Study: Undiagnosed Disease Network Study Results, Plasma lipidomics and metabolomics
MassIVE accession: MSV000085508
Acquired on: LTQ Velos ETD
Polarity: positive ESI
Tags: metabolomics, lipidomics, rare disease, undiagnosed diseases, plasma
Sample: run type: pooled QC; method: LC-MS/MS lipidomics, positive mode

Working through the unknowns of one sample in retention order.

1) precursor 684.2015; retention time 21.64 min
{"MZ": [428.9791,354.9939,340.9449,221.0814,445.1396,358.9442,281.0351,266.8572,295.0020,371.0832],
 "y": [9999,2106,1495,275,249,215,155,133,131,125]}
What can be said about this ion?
Reads as siloxane background ion. A better scan would help confirm this. Confidence 0.93.

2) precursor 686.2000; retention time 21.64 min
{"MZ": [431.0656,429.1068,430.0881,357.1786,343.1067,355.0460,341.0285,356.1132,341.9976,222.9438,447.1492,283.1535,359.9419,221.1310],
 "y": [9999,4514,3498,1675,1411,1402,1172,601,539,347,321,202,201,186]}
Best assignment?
Reads as siloxane background ion. A better scan would help confirm this. Confidence 0.93.

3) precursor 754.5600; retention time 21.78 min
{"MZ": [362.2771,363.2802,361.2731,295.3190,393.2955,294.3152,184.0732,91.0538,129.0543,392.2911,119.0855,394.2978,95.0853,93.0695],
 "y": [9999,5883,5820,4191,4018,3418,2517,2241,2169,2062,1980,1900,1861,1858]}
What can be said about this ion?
Low-mass fragments fit 129.0543 C6H9O3+, 119.0855 C9H11+, 95.0853 C7H11+, 93.0695 C7H9+, 91.0538 C7H7+.

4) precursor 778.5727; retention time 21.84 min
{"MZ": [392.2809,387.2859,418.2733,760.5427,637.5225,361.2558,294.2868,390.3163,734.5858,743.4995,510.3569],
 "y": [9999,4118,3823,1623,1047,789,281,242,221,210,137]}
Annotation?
Tentative composition C45H81NO7P+. A better scan would help confirm this.

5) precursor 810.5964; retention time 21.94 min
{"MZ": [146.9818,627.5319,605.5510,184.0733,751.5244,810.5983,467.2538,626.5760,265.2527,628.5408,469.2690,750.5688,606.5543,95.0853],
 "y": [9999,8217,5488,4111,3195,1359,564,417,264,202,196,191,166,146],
 "annotation": ["C2H5NaO4P+","","C39H73O4+","","C41H77NaO8P+","C44H86NNaO8P+ (precursor)","C23H41NaO6P+","","","","","","",""]}
Identity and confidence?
Composition C44H86NNaO8P+; not identified further. A better scan would help confirm this. Confidence 0.93.

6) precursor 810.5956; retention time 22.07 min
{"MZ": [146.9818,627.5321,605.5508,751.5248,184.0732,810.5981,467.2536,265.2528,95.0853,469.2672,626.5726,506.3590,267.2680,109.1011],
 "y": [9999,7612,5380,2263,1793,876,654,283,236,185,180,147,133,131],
 "annotation": ["C2H5NaO4P+","","C39H73O4+","C41H77NaO8P+","","C44H86NNaO8P+ (precursor)","C23H41NaO6P+","","","","","","",""]}
What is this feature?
Composition C44H86NNaO8P+; not identified further. A better scan would help confirm this. Confidence 0.92.

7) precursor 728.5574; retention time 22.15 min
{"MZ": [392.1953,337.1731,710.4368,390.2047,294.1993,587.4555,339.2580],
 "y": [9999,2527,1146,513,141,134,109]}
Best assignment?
Tentative composition C41H79NO7P+. Likely class: Glycerophospholipids. A better scan would help confirm this. Confidence 0.84.

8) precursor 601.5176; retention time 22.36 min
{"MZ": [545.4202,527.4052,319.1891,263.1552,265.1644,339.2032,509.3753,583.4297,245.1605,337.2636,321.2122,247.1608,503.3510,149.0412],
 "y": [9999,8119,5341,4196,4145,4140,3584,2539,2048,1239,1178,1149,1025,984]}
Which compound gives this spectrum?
Tentative composition C39H69O4+. A better scan would help confirm this. Much of the strong signal is not assigned to this ion.

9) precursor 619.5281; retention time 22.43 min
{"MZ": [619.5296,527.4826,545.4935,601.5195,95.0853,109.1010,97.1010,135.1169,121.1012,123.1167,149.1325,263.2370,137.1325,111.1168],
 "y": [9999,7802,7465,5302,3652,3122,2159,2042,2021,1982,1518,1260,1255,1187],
 "annotation": ["C39H71O5+ (precursor)","C36H63O2+","C36H65O3+","C39H69O4+","C7H11+","C8H13+","C7H13+","C10H15+","C9H13+","C9H15+","C11H17+","C18H31O+","C10H17+","C8H15+"]}
Best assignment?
Tentative composition C39H71O5+.

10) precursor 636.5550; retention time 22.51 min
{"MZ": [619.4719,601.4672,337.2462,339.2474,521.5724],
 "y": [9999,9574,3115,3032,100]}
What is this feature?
Tentative composition C39H74NO5+. A better scan would help confirm this. Much of the strong signal is not assigned to this ion.

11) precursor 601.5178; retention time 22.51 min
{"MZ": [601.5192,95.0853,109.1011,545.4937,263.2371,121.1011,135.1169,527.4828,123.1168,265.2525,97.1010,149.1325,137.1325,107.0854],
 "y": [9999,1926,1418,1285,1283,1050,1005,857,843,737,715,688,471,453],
 "annotation": ["C39H69O4+ (precursor)","C7H11+","C8H13+","C36H65O3+","C18H31O+","C9H13+","C10H15+","C36H63O2+","C9H15+","C18H33O+","C7H13+","C11H17+","C10H17+","C8H11+"]}
What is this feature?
Tentative composition C39H69O4+. Confidence 0.85.

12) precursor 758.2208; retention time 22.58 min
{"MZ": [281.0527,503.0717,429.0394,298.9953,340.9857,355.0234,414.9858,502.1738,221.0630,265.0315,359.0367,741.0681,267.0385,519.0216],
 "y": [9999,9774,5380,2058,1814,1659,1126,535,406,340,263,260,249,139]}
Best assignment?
Reads as siloxane background ion. A better scan would help confirm this. Confidence 0.93.

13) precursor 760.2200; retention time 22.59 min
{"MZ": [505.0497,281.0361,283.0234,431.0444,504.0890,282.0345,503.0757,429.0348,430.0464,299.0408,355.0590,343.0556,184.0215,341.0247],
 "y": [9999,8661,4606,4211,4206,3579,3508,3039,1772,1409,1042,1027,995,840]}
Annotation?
Reads as siloxane background ion. A better scan would help confirm this. Confidence 0.93.

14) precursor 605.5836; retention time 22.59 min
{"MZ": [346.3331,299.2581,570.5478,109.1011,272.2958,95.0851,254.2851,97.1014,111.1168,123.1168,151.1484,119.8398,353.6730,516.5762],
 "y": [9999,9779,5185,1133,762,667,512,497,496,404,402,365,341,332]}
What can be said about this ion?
Reads as inorganic or metal-containing ion. A better scan would help confirm this. Confidence 0.78.

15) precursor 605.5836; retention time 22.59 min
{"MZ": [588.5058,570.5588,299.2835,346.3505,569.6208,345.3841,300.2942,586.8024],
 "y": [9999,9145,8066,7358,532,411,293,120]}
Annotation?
Reads as inorganic or metal-containing ion. Confidence 0.80.

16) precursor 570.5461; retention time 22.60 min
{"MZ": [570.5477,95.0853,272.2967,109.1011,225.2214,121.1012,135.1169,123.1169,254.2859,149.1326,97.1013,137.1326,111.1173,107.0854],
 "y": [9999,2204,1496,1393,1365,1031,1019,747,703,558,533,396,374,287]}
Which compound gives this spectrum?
Low-mass fragments fit 149.1326 C11H17+, 137.1326 C10H17+, 135.1169 C10H15+, 123.1169 C9H15+, 121.1012 C9H13+, 111.1173 C8H15+, 109.1011 C8H13+, 107.0854 C8H11+, 97.1013 C7H13+, 95.0853 C7H11+.

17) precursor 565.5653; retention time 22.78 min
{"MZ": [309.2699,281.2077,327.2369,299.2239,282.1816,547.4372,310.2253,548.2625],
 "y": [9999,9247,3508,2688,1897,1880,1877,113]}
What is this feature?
Composition C36H73N2O2+; not identified further. A better scan would help confirm this. Much of the strong signal is not assigned to this ion.

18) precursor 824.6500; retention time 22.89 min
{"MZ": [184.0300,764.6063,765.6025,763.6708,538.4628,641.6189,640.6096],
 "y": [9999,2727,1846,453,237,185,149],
 "annotation": ["","C46H85O6P+•","C45H84NO6P+•","","","",""]}
Which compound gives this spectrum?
Tentative composition C48H91NO7P+. A better scan would help confirm this. Confidence 0.67.

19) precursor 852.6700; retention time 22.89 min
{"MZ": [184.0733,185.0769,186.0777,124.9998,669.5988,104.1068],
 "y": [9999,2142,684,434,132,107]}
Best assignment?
Tentative composition C50H93NO7P+. The selected precursor is its M+2 isotope peak. Confidence 0.56.

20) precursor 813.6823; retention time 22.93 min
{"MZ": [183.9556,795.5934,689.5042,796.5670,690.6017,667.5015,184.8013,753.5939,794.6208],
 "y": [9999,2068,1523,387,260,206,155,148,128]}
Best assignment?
Tentative composition C47H94N2O6P+. A better scan would help confirm this.

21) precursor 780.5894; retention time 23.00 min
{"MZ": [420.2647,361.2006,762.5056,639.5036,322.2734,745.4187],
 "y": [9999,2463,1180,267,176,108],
 "annotation": ["C24H39NO3P+","","","","",""]}
Identity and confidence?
Composition C45H83NO7P+; not identified further. Likely class: Glycerophospholipids. A better scan would help confirm this. Confidence 0.97.

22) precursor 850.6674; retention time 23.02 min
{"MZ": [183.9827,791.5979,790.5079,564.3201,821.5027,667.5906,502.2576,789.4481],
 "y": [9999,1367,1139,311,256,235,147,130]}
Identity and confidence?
Composition C50H93NO7P+; not identified further. A better scan would help confirm this. Much of the strong signal is not assigned to this ion.

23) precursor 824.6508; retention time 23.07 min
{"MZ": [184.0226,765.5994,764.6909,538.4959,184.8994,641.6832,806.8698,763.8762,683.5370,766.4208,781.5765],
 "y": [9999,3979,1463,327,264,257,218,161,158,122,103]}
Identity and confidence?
Tentative composition C48H91NO7P+.

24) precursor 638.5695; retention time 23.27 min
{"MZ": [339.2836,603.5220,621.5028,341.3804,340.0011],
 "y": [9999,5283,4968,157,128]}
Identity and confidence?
Tentative composition C39H76NO5+. Much of the strong signal is not assigned to this ion.

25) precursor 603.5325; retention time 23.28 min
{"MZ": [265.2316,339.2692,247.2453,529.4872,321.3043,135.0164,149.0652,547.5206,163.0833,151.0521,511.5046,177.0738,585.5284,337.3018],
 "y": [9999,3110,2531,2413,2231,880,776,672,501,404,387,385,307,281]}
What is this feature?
Tentative composition C39H71O4+. A better scan would help confirm this. Much of the strong signal is not assigned to this ion.

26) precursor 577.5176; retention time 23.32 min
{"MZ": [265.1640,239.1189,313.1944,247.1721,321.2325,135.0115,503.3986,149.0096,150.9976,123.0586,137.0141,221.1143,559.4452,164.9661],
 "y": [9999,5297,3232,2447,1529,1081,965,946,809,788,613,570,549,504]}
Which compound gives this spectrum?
Composition C37H69O4+; not identified further. A better scan would help confirm this. Much of the strong signal is not assigned to this ion.

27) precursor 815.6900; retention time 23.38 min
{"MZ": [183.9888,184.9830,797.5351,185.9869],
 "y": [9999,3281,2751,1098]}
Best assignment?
A weak lead: SM 42:2;O2, C47H93N2O6P, [M+H]+. The selected precursor is its M+2 isotope peak. Confidence 0.61.

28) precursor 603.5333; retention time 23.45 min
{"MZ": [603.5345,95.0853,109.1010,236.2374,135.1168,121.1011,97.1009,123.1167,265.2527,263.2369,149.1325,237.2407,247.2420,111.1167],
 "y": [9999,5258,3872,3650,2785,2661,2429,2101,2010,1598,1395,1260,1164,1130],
 "annotation": ["C39H71O4+ (precursor)","C7H11+","C8H13+","","C10H15+","C9H13+","C7H13+","C9H15+","C18H33O+","C18H31O+","C11H17+","","C18H31+","C8H15+"]}
Identity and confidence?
Ion C39H71O4+, likely [M+H-H2O]+ of C39H72O5; structure open. Likely class: Glycerolipids. Confidence 0.87.

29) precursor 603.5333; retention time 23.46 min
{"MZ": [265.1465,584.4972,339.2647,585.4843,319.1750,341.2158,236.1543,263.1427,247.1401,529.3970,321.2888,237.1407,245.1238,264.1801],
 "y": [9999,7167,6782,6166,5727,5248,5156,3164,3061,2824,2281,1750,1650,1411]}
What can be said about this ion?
Composition C39H71O4+; not identified further. A better scan would help confirm this. Much of the strong signal is not assigned to this ion.
